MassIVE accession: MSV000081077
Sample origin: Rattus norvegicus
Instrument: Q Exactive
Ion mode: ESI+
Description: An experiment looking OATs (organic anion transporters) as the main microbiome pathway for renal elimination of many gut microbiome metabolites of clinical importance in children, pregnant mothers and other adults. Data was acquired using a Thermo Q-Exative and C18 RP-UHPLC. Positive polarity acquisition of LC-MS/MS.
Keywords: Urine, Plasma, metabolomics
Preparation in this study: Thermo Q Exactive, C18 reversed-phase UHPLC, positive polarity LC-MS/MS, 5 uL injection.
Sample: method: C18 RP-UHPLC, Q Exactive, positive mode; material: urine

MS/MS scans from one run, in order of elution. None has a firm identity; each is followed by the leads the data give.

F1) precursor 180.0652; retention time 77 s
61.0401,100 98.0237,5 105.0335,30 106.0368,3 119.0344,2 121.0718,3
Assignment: Ion formula probably C9H10NO3+. Much of the strong signal is not assigned to this ion.

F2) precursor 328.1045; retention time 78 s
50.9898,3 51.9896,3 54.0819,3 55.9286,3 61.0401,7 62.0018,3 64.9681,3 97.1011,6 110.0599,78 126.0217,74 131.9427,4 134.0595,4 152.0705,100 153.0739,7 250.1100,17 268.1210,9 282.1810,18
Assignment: Likely formula C14H17NO8 ([M+H]+, ion C14H18NO8+). A better scan would help confirm this.
Chance of each structure for C14H17NO8 [M+H]+: CC(=O)Nc1ccccc1OC1OC(C(=O)O)C(O)C(O)C1O (0.39); Acetaminophen glucuronide, CC(=O)Nc1ccc(OC2OC(C(=O)O)C(O)C(O)C2O)cc1 (0.08); CC(=O)Nc1ccc(OC(=O)C2OC(O)C(O)C(O)C2O)cc1 (0.03); other (0.50)
Fragment ions: 152.0705 C8H10NO2+; 134.0595 C8H8NO+; 110.0599 C6H8NO+; 97.1011 C7H13+

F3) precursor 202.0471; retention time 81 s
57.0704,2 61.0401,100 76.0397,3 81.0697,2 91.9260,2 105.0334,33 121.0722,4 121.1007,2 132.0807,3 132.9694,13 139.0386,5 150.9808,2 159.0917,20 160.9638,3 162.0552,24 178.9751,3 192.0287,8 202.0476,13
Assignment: The ion is C9H9NNaO3+. This ion alone may not settle the call. Much of the strong signal is not assigned to this ion.

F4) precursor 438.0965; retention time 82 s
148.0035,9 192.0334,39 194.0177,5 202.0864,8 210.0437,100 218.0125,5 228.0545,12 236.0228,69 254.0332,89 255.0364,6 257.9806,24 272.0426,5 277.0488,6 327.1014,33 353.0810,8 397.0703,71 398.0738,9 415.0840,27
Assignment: Ranked ion formulas (unconfirmed): C18H20N3O8S+ 0.44. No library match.

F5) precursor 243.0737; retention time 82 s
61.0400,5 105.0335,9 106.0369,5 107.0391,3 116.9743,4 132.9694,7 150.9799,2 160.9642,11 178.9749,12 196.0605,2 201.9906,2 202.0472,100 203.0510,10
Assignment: Ranked ion formulas (unconfirmed): C6H16N2O6P+ 0.19. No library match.

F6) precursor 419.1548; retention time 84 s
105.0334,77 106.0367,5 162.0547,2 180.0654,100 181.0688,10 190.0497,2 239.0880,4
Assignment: Ranked ion formulas (unconfirmed): C22H22F3N2O3+ 0.47; C19H23N4O7+ 0.13. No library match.

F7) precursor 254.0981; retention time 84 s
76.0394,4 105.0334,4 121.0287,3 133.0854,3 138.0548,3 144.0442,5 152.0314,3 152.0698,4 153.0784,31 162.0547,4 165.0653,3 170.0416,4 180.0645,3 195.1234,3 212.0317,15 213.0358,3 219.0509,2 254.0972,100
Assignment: By mass alone: 76.0394 C2H6NO2+. No confident formula. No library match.

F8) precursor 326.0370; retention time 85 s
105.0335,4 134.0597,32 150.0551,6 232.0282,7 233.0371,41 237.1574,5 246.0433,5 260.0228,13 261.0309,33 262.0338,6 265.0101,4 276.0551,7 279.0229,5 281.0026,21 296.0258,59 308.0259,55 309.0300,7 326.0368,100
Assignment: Ion formula probably C11H12N5O3S2+.
Chance of each structure for C11H11N5O3S2 [M+H]+: Urothion, CSc1c(C(O)CO)sc2nc3nc(N)[nH]c(=O)c3nc12 (0.42); other (0.58)
Fragment ions: 326.0368 C11H12N5O3S2+ precursor; 308.0259 C11H10N5O2S2+ loss of H2O; 296.0258 C10H10N5O2S2+ loss of CH2O; 281.0026 C9H7N5O2S2+•; 276.0551 C11H10N5O2S+ loss of H2OS; 261.0309 C10H7N5O2S+•; 260.0228 C10H6N5O2S+ loss of CH6OS; 246.0433 C10H8N5OS+ loss of CH4O2S; 232.0282 C9H6N5OS+ loss of C2H6O2S; 150.0551 C8H8NO2+; 134.0597 C8H8NO+; 105.0335 C7H5O+

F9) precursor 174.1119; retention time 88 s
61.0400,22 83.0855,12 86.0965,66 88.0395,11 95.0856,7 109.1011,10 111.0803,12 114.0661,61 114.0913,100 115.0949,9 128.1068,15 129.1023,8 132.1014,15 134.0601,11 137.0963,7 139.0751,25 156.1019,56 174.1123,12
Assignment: Likely formula C8H15NO3 ([M+H]+, ion C8H16NO3+).
Fragment ions: 174.1123 C8H16NO3+ precursor; 156.1019 C8H14NO2+ loss of H2O; 139.0751 C8H11O2+ loss of H2O + NH3; 132.1014 C6H14NO2+ loss of C2H2O; 128.1068 C7H14NO+ loss of CH2O2; 114.0913 C6H12NO+ loss of C2H4O2; 111.0803 C7H11O+ loss of CH5NO2; 95.0856 C7H11+ loss of CH5NO3; 88.0395 C3H6NO2+ loss of C5H10O; 86.0965 C5H12N+ loss of C3H4O3; 83.0855 C6H11+ loss of C2H5NO3

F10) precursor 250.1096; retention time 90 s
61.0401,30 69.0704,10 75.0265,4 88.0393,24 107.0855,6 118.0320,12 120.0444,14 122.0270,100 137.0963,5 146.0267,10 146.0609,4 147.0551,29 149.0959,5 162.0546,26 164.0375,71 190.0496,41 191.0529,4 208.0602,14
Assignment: By mass alone: 107.0855 C8H11+, 88.0393 C3H6NO2+, 69.0704 C5H9+. No confident formula. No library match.

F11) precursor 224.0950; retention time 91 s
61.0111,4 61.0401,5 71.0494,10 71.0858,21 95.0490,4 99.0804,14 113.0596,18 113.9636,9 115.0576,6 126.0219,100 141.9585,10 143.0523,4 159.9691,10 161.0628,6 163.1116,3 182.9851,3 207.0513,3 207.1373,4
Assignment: [M+H]+ of C8H17NO4S; probably hexanoyltaurine, CCCCCC(=O)NCCS(=O)(=O)O or a near isomer. Likely class: Fatty Acyls.
Chance of each structure for C8H17NO4S [M+H]+: hexanoyltaurine, CCCCCC(=O)NCCS(=O)(=O)O (0.11); other (0.89)
Fragment ions: 161.0628 C7H13O2S+ loss of CH5NO2; 143.0523 C7H11OS+ loss of CH7NO3; 126.0219 C2H8NO3S+ loss of C6H10O; 115.0576 C6H11S+; 113.0596 C6H9O2+; 99.0804 C6H11O+; 71.0858 C5H11+; 71.0494 C4H7O+; 61.0111 C2H5S+

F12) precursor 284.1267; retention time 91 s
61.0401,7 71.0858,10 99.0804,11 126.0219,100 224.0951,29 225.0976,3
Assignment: By mass alone: 71.0858 C5H11+. No confident formula. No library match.

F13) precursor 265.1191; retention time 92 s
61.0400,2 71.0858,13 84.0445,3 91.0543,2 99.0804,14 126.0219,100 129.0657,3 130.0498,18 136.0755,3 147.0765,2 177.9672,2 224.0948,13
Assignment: Tentatively Phenylacetylglutamine, NC(=O)CCC(NC(=O)Cc1ccccc1)C(=O)O or a related isomer (C13H16N2O4, [M+H]+).
Chance of each structure for C13H16N2O4 [M+H]+: Phenylacetylglutamine, NC(=O)CCC(NC(=O)Cc1ccccc1)C(=O)O (0.21); other (0.79)
Fragment ions: 130.0498 C5H8NO3+; 99.0804 C6H11O+; 71.0858 C5H11+

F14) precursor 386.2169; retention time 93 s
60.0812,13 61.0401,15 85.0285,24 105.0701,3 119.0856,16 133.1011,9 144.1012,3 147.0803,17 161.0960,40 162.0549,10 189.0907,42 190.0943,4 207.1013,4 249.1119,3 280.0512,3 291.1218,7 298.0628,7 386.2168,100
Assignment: Ion formula probably C19H32NO7+.
Fragment ions: 386.2168 C19H32NO7+ precursor; 291.1218 C16H19O5+ loss of C3H13NO2; 207.1013 C12H15O3+; 189.0907 C12H13O2+; 162.0549 C9H8NO2+; 161.0960 C11H13O+; 147.0803 C10H11O+; 144.1012 C7H14NO2+; 133.1011 C10H13+; 119.0856 C9H11+; 105.0701 C8H9+; 85.0285 C4H5O2+; 60.0812 C3H10N+

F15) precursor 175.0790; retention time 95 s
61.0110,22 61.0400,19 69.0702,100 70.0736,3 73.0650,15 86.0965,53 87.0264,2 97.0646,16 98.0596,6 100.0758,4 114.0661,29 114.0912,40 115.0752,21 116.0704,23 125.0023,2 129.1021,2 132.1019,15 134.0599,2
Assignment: By mass alone: 73.0650 C4H9O+, 69.0702 C5H9+. No confident formula. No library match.
